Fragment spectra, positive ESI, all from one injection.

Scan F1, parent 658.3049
- 70.065 ... 100 <C4H8N+>
- 84.044 ... 9 <C4H6NO+>
- 86.096 ... 10 <C5H12N+>
- 130.050 ... 9 <C5H8NO3+>
- 147.077 ... 8 <C5H11N2O3+>
- 185.091 ... 8 <C8H13N2O3+>
- 213.087 ... 11 <C9H13N2O4+>
- 270.108 ... 6 <C11H16N3O5+>
- 398.167 ... 8
- 416.177 ... 51
Call: Tentatively CC(C)CC(NC(=O)C(N)CCC(=O)O)C(=O)N1CCCC1C(=O)NC(CC(=O)O)C(=O)NCC(=O)NC(CCC(N)=O)C(=O)O or a related isomer (C27H43N7O12, [M+H]+). Class: Polypeptides. Observed at 3.2 min.
Possible structures for C27H43N7O12 [M+H]+ (probability): CC(C)CC(NC(=O)C(N)CCC(=O)O)C(=O)N1CCCC1C(=O)NC(CC(=O)O)C(=O)NCC(=O)NC(CCC(N)=O)C(=O)O (0.38) | CCC(C)C(NC(=O)C(N)CCC(=O)O)C(=O)N1CCCC1C(=O)NC(CC(=O)O)C(=O)NCC(=O)NC(CCC(N)=O)C(=O)O (in silico) (0.07) | none of these (0.55)

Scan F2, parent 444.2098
- 60.045 ... 5 <C2H6NO+>
- 70.065 ... 26 <C4H8N+>
- 74.024 ... 8 <C2H4NO2+>
- 84.044 ... 6 <C4H6NO+>
- 84.081 ... 11 <C5H10N+>
- 86.096 ... 100 <C5H12N+>
- 87.055 ... 15 <C3H7N2O+>
- 133.061 ... 64 <C4H9N2O3+>
- 229.154 ... 6 <C11H21N2O3+>
- 246.145 ... 9 <C10H20N3O4+ (C8H10N2O4 lost)>
Call: Ion C18H30N5O8+, likely [M+H]+ of C18H29N5O8; structure open. Observed at 3.3 min.
Possible structures for C18H29N5O8 [M+H]+ (probability): CC(C)CC(NC(=O)C(CO)NC(=O)C1CCC(=O)N1)C(=O)NC(CC(N)=O)C(=O)O (in silico) (0.16) | none of these (0.84)

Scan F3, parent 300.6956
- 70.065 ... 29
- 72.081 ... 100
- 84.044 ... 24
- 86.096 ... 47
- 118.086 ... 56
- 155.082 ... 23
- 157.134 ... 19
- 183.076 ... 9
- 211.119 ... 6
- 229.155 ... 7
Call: Small ions: 86.096 C5H12N+, 84.044 C4H6NO+, 72.081 C4H10N+, 70.065 C4H8N+. Often a marker: 86.096 (leucine or isoleucine immonium), 84.044 (glutamate or glutamine fragment), 70.065 (proline immonium); isomers are possible. No formula scored well. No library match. Observed at 3.3 min.

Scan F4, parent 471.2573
- 70.065 ... 100 <C4H8N+>
- 84.081 ... 16 <C5H10N+>
- 86.096 ... 25 <C5H12N+>
- 101.071 ... 11 <C4H9N2O+>
- 129.066 ... 18 <C5H9N2O2+>
- 129.102 ... 8 <C6H13N2O+>
- 186.087 ... 14 <C7H12N3O3+>
- 215.139 ... 82 <C10H19N2O3+>
- 244.166 ... 17 <C11H22N3O3+>
- 257.124 ... 12 <C10H17N4O4+>
Call: Composition C20H35N6O7+; not identified further. Class: Polypeptides. This scan alone may not settle the call. Observed at 3.3 min.

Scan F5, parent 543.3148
- 74.060 ... 23 <C3H8NO+>
- 84.044 ... 13 <C4H6NO+>
- 84.081 ... 55 <C5H10N+>
- 86.096 ... 26 <C5H12N+>
- 129.102 ... 29 <C6H13N2O+>
- 130.086 ... 23 <C6H12NO2+>
- 147.113 ... 19 <C6H15N2O2+>
- 197.129 ... 12 <C10H17N2O2+>
- 248.160 ... 9 <C10H22N3O4+>
- 543.313 ... 100 <C24H43N6O8+ precursor>
Call: Ion C24H43N6O8+, likely [M+H]+ of C24H42N6O8; structure open. Observed at 3.3 min.
Possible structures for C24H42N6O8 [M+H]+ (probability): CC(C)CC(NC(=O)C1CCC(=O)N1)C(=O)NC(C)C(=O)NC(C(=O)NC(CCCCN)C(=O)O)C(C)O (in silico) (0.11) | none of these (0.89)

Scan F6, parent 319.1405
- 87.055 ... 22 <C3H7N2O+>
- 130.065 ... 75 <C9H8N+ (C6H11N3O4 lost)>
- 146.060 ... 68 <C9H8NO+ (C6H11N3O3 lost)>
- 159.092 ... 19 <C10H11N2+ (C5H8N2O4 lost)>
- 188.071 ... 100 <C11H10NO2+ (C4H9N3O2 lost)>
- 205.097 ... 25 <C11H13N2O2+ (C4H6N2O2 lost)>
- 260.104 ... 17 <C13H14N3O3+ (C2H5NO lost)>
- 285.086 ... 41
- 302.113 ... 53 <C15H16N3O4+ (NH3 lost)>
- 319.140 ... 19 <C15H19N4O4+ precursor>
Call: [M+H]+ of C15H18N4O4; probably Asn-Trp, NC(=O)CC(N)C(=O)NC(Cc1c[nH]c2ccccc12)C(=O)O or a near isomer. Observed at 3.3 min.
Possible structures for C15H18N4O4 [M+H]+ (probability): Asn-Trp, NC(=O)CC(N)C(=O)NC(Cc1c[nH]c2ccccc12)C(=O)O (0.71) | none of these (0.29)

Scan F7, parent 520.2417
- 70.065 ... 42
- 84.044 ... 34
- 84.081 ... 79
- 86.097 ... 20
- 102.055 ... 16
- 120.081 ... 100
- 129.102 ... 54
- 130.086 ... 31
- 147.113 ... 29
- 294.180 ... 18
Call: Small ions: 147.113 C6H15N2O2+, 130.086 C6H12NO2+, 129.102 C6H13N2O+, 120.081 C8H10N+, 102.055 C4H8NO2+, 86.097 C5H12N+, 84.081 C5H10N+, 84.044 C4H6NO+, 70.065 C4H8N+. Often a marker: 120.081 (phenylalanine immonium), 86.097 (leucine or isoleucine immonium), 84.081 (lysine or pipecolate immonium); isomers are possible. No formula scored well. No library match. Observed at 3.3 min.

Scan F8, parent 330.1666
- 70.065 ... 100 <C4H8N+>
- 72.081 ... 23 <C4H10N+>
- 74.060 ... 11 <C3H8NO+>
- 84.044 ... 11 <C4H6NO+>
- 84.081 ... 30 <C5H10N+>
- 112.087 ... 11 <C5H10N3+>
- 118.086 ... 15 <C5H12NO2+>
- 120.081 ... 16 <C8H10N+>
- 129.102 ... 8 <C6H13N2O+>
- 268.140 ... 13
Call: Tentative composition C14H24N3O6+. Observed at 3.3 min.

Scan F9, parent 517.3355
- 70.065 ... 24 <C4H8N+>
- 72.081 ... 16 <C4H10N+>
- 84.045 ... 5 <C4H6NO+>
- 84.081 ... 100 <C5H10N+>
- 86.096 ... 27 <C5H12N+>
- 129.102 ... 18 <C6H13N2O+>
- 186.124 ... 5 <C8H16N3O2+>
- 187.144 ... 9 <C9H19N2O2+>
- 215.140 ... 5 <C10H19N2O3+>
- 517.335 ... 66 <C23H45N6O7+ precursor>
Call: Tentative composition C23H45N6O7+. Observed at 3.3 min.

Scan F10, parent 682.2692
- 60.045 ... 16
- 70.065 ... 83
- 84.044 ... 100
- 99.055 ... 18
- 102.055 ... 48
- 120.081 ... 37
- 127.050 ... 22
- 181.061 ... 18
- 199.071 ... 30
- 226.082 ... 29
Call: Small ions: 127.050 C5H7N2O2+, 120.081 C8H10N+, 102.055 C4H8NO2+, 99.055 C4H7N2O+, 84.044 C4H6NO+, 70.065 C4H8N+, 60.045 C2H6NO+. Often a marker: 120.081 (phenylalanine immonium), 84.044 (glutamate or glutamine fragment), 70.065 (proline immonium); isomers are possible. No formula scored well. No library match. Observed at 3.4 min.

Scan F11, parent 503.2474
- 70.065 ... 46 <C4H8N+>
- 84.081 ... 34 <C5H10N+>
- 86.096 ... 99 <C5H12N+>
- 129.066 ... 28 <C5H9N2O2+>
- 143.118 ... 30 <C7H15N2O+>
- 159.076 ... 100 <C6H11N2O3+>
- 187.071 ... 95 <C7H11N2O4+>
- 189.123 ... 32 <C8H17N2O3+>
- 244.093 ... 85 <C9H14N3O5+>
- 315.130 ... 54 <C12H19N4O6+ (C8H16N2O3 lost)>
Call: Ion C20H35N6O9+, likely [M+H]+ of C20H34N6O9; structure open. Observed at 3.4 min.

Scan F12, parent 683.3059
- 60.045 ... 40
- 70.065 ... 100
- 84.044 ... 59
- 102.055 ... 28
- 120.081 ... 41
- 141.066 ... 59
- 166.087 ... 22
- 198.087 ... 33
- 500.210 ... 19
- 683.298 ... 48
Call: Small ions: 166.087 C9H12NO2+, 141.066 C6H9N2O2+, 120.081 C8H10N+, 102.055 C4H8NO2+, 84.044 C4H6NO+, 70.065 C4H8N+, 60.045 C2H6NO+. Often a marker: 120.081 (phenylalanine immonium), 84.044 (glutamate or glutamine fragment), 70.065 (proline immonium); isomers are possible. No formula scored well. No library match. Observed at 3.4 min.

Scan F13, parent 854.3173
- 70.065 ... 73 <C4H8N+>
- 83.060 ... 28 <C4H7N2+>
- 84.044 ... 100 <C4H6NO+>
- 88.039 ... 74 <C3H6NO2+>
- 102.055 ... 28 <C4H8NO2+>
- 120.081 ... 58 <C8H10N+>
- 127.050 ... 34 <C5H7N2O2+>
- 173.056 ... 48 <C6H9N2O4+>
- 294.145 ... 30 <C14H20N3O4+>
- 561.178 ... 33
Call: Ion C34H48N9O17+, likely [M+H]+ of C34H47N9O17; structure open. Observed at 3.4 min.

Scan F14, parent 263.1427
- 56.050 ... 56 <C3H6N+>
- 61.011 ... 32 <C2H5S+>
- 70.029 ... 95 <C3H4NO+ (C8H19NO2S lost)>
- 86.096 ... 16 <C5H12N+ (C6H11NO3S lost)>
- 104.053 ... 100 <C4H10NS+ (C7H13NO3 lost)>
- 120.081 ... 24 <C8H10N+ (C3H13NO3S lost)>
- 172.076 ... 23
- 189.102 ... 45
- 217.097 ... 48
- 245.092 ... 30
Call: Ion C11H23N2O3S+, likely [M+H]+ of C11H22N2O3S; structure open. Class: Carboxylic acids and derivatives. Observed at 3.4 min.
Possible structures for C11H22N2O3S [M+H]+ (probability): methionylisoleucine, CCC(C)C(NC(=O)C(N)CCSC)C(=O)O (0.20) | Met-Leu, CSCCC(N)C(=O)NC(CC(C)C)C(=O)O (0.18) | none of these (0.62)

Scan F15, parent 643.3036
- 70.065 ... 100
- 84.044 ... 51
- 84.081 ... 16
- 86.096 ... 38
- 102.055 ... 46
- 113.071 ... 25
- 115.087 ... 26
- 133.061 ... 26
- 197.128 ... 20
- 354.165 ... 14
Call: Ranked ion formulas (unconfirmed): C25H47N4O15+ (96% of fragment height). Assuming C25H47N4O15+: fragment formulas: 197.128 C10H17N2O2+, 133.061 C4H9N2O3+, 115.087 C5H11N2O+, 113.071 C5H9N2O+, 102.055 C4H8NO2+, 86.096 C5H12N+, 84.081 C5H10N+, 84.044 C4H6NO+, 70.065 C4H8N+. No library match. Observed at 3.4 min.

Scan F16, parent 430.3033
- 69.070 ... 7 <C5H9+>
- 72.081 ... 9 <C4H10N+>
- 84.044 ... 8 <C4H6NO+>
- 84.081 ... 8 <C5H10N+>
- 86.096 ... 100 <C5H12N+>
- 118.086 ... 6 <C5H12NO2+>
- 131.118 ... 15 <C6H15N2O+>
- 225.123 ... 7 <C11H17N2O3+>
- 242.150 ... 33 <C11H20N3O3+ (C9H20N2O2 lost)>
- 313.187 ... 8 <C14H25N4O4+ (C6H15NO lost)>
Call: Ion C20H40N5O5+, likely [M+H]+ of C20H39N5O5; structure open. This scan alone may not settle the call. Observed at 3.4 min.

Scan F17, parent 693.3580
- 70.065 ... 100 <C4H8N+>
- 84.081 ... 13 <C5H10N+>
- 115.087 ... 19 <C5H11N2O+>
- 129.102 ... 10 <C6H13N2O+>
- 136.076 ... 53 <C8H10NO+>
- 155.081 ... 21 <C7H11N2O2+>
- 258.144 ... 10 <C11H20N3O4+>
- 321.155 ... 11
- 355.198 ... 10
- 373.208 ... 59
Call: Ion C31H49N8O10+, likely [M+H]+ of C31H48N8O10; structure open. Observed at 3.5 min.

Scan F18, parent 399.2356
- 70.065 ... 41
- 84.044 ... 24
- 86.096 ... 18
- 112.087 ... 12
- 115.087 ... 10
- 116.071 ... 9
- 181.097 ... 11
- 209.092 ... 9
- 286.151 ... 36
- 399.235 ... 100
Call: Reads as magnesium adduct ion (MgC18H35N2O6+). Observed at 3.5 min.

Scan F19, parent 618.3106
- 70.065 ... 100 <C4H8N+>
- 72.081 ... 31 <C4H10N+>
- 84.081 ... 15 <C5H10N+>
- 86.096 ... 55 <C5H12N+>
- 159.076 ... 18 <C6H11N2O3+>
- 176.103 ... 17 <C6H14N3O3+>
- 187.108 ... 53 <C8H15N2O3+>
- 201.124 ... 18 <C9H17N2O3+>
- 215.102 ... 16 <C9H15N2O4+>
- 330.130 ... 30 <C13H20N3O7+>
Call: Ion C25H44N7O11+, likely [M+H]+ of C25H43N7O11; structure open. Observed at 3.5 min.
Possible structures for C25H43N7O11 [M+H]+ (probability): CCC(C)C(NC(=O)C(CC(=O)O)NC(=O)C(NC(=O)C(N)CC(=O)O)C(C)C)C(=O)NC(CCCNC(N)=O)C(=O)O (in silico) (0.11) | none of these (0.89)

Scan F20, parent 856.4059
- 70.065 ... 100 <C4H8N+>
- 84.044 ... 24 <C4H6NO+>
- 102.055 ... 50 <C4H8NO2+>
- 141.102 ... 23 <C7H13N2O+>
- 169.097 ... 36 <C8H13N2O2+>
- 187.108 ... 26 <C8H15N2O3+>
- 342.129 ... 23
- 413.167 ... 41
- 426.234 ... 26
- 431.177 ... 35
Call: Tentative composition C36H58N9O15+. Observed at 3.5 min.
Possible structures for C36H57N9O15 [M+H]+ (probability): CC(=O)NC(CO)C(=O)NC(CCC(=O)O)C(=O)NC(C(=O)NC(C)C(=O)N1CCCC1C(=O)NC(C)C(=O)NC(C)C(=O)N1CCCC1C(=O)NC(C)C(=O)O)C(C)O (in silico) (0.12) | none of these (0.88)

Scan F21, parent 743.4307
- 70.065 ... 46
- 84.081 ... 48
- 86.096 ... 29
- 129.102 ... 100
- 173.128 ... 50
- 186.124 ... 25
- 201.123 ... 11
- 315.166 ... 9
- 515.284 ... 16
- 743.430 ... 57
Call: Small ions: 173.128 C8H17N2O2+, 129.102 C6H13N2O+, 86.096 C5H12N+, 84.081 C5H10N+, 70.065 C4H8N+. Often a marker: 86.096 (leucine or isoleucine immonium), 84.081 (lysine or pipecolate immonium), 70.065 (proline immonium); isomers are possible. No formula scored well. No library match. Observed at 3.6 min.

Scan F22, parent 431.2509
- 70.065 ... 19 <C4H8N+>
- 72.081 ... 18 <C4H10N+>
- 84.044 ... 25 <C4H6NO+>
- 84.081 ... 45 <C5H10N+>
- 86.096 ... 100 <C5H12N+>
- 102.055 ... 22 <C4H8NO2+>
- 124.076 ... 20 <C7H10NO+>
- 189.123 ... 17 <C8H17N2O3+>
- 215.139 ... 20 <C10H19N2O3+>
- 243.134 ... 29 <C11H19N2O4+ (C8H16N2O3 lost)>
Call: Tentative composition C19H35N4O7+. Observed at 3.6 min.

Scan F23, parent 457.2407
- 70.065 ... 98 <C4H8N+>
- 84.044 ... 18 <C4H6NO+>
- 86.096 ... 100 <C5H12N+>
- 113.071 ... 32 <C5H9N2O+>
- 114.055 ... 13 <C5H8NO2+>
- 115.087 ... 30 <C5H11N2O+>
- 132.102 ... 36 <C6H14NO2+>
- 309.119 ... 9 <C13H17N4O5+ (C6H16N2O2 lost)>
- 326.146 ... 17 <C13H20N5O5+ (C6H13NO2 lost)>
- 440.213 ... 16 <C19H30N5O7+ (NH3 lost)>
Call: Tentative composition C19H33N6O7+. Observed at 3.6 min.

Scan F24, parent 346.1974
- 69.070 ... 12 <C5H9+>
- 72.081 ... 14 <C4H10N+>
- 86.096 ... 71 <C5H12N+>
- 88.039 ... 14 <C3H6NO2+>
- 96.081 ... 4 <C6H10N+>
- 141.102 ... 11 <C7H13N2O+>
- 156.102 ... 17 <C8H14NO2+ (C7H14N2O4 lost)>
- 183.113 ... 5 <C9H15N2O2+ (C6H13NO4 lost)>
- 201.123 ... 100 <C9H17N2O3+ (C6H11NO3 lost)>
- 229.118 ... 30 <C10H17N2O4+ (C5H11NO2 lost)>
Call: Tentatively Asp-Leu-Val, CC(C)CC(NC(=O)C(N)CC(=O)O)C(=O)NC(C(=O)O)C(C)C or a related isomer (C15H27N3O6, [M+H]+). Observed at 3.6 min.
Possible structures for C15H27N3O6 [M+H]+ (probability): Asp-Leu-Val, CC(C)CC(NC(=O)C(N)CC(=O)O)C(=O)NC(C(=O)O)C(C)C (0.08) | Asp-Ile-Val, CCC(C)C(NC(=O)C(N)CC(=O)O)C(=O)NC(C(=O)O)C(C)C (0.07) | none of these (0.85)

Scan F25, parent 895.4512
- 70.065 ... 100 <C4H8N+>
- 84.044 ... 28 <C4H6NO+>
- 84.081 ... 98 <C5H10N+>
- 129.102 ... 72 <C6H13N2O+>
- 152.144 ... 14 <C10H18N+>
- 191.082 ... 17 <C10H11N2O2+>
- 203.103 ... 19 <C8H15N2O4+>
- 483.219 ... 13
- 693.353 ... 31
- 895.454 ... 52 <C39H63N10O14+ precursor>
Call: Ion C39H63N10O14+, likely [M+H]+ of C39H62N10O14; structure open. Observed at 3.6 min.

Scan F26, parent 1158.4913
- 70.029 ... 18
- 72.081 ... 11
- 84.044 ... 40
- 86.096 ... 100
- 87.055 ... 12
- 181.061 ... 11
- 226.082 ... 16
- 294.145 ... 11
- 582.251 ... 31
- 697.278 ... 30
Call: Small ions: 87.055 C3H7N2O+, 86.096 C5H12N+, 84.044 C4H6NO+, 72.081 C4H10N+, 70.029 C3H4NO+. Often a marker: 86.096 (leucine or isoleucine immonium), 84.044 (glutamate or glutamine fragment); isomers are possible. No formula scored well. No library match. Observed at 3.7 min.

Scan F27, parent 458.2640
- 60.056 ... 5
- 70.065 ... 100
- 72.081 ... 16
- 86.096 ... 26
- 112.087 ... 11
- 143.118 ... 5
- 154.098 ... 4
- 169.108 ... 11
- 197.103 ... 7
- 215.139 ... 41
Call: Small ions: 169.108 C7H13N4O+, 143.118 C7H15N2O+, 112.087 C5H10N3+, 86.096 C5H12N+, 72.081 C4H10N+, 70.065 C4H8N+. Often a marker: 86.096 (leucine or isoleucine immonium), 70.065 (proline immonium); isomers are possible. No formula scored well. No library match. Observed at 3.7 min.

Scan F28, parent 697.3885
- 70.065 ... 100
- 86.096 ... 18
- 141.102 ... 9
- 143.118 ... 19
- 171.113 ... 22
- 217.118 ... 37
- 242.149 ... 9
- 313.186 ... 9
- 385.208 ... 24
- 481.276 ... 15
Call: Small ions: 171.113 C8H15N2O2+, 143.118 C7H15N2O+, 141.102 C7H13N2O+, 86.096 C5H12N+, 70.065 C4H8N+. Often a marker: 86.096 (leucine or isoleucine immonium), 70.065 (proline immonium); isomers are possible. No formula scored well. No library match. Observed at 3.7 min.

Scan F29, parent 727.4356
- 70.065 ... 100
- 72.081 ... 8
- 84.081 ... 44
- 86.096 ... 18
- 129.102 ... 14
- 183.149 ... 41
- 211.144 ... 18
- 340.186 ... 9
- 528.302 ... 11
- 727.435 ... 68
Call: Small ions: 129.102 C6H13N2O+, 86.096 C5H12N+, 84.081 C5H10N+, 72.081 C4H10N+, 70.065 C4H8N+. Often a marker: 86.096 (leucine or isoleucine immonium), 84.081 (lysine or pipecolate immonium), 70.065 (proline immonium); isomers are possible. Ranked ion formulas (unconfirmed): C33H59N8O10+ (100% of fragment height). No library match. Observed at 3.7 min.

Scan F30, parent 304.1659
- 72.081 ... 58 <C4H10N+>
- 130.065 ... 21 <C9H8N+ (C7H14N2O3 lost)>
- 132.081 ... 54 <C9H10N+ (C7H12N2O3 lost)>
- 144.081 ... 44 <C10H10N+ (C6H12N2O3 lost)>
- 159.092 ... 100 <C10H11N2+ (C6H11NO3 lost)>
- 170.060 ... 22 <C11H8NO+ (C5H14N2O2 lost)>
- 188.071 ... 27 <C11H10NO2+ (C5H12N2O lost)>
- 205.097 ... 23 <C11H13N2O2+ (C5H9NO lost)>
- 287.139 ... 64 <C16H19N2O3+ (NH3 lost)>
- 304.165 ... 14 <C16H22N3O3+ precursor>
Call: [M+H]+ of C16H21N3O3; probably tryptophylvaline, CC(C)C(NC(=O)C(N)Cc1c[nH]c2ccccc12)C(=O)O or a near isomer. Class: Carboxylic acids and derivatives. Observed at 3.7 min.
Possible structures for C16H21N3O3 [M+H]+ (probability): tryptophylvaline, CC(C)C(NC(=O)C(N)Cc1c[nH]c2ccccc12)C(=O)O (0.73) | none of these (0.27)

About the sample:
Sample origin: Homo sapiens
Instrument: Q Exactive
Clinical group: cystic fibrosis
Treatment: after Trikafta
Data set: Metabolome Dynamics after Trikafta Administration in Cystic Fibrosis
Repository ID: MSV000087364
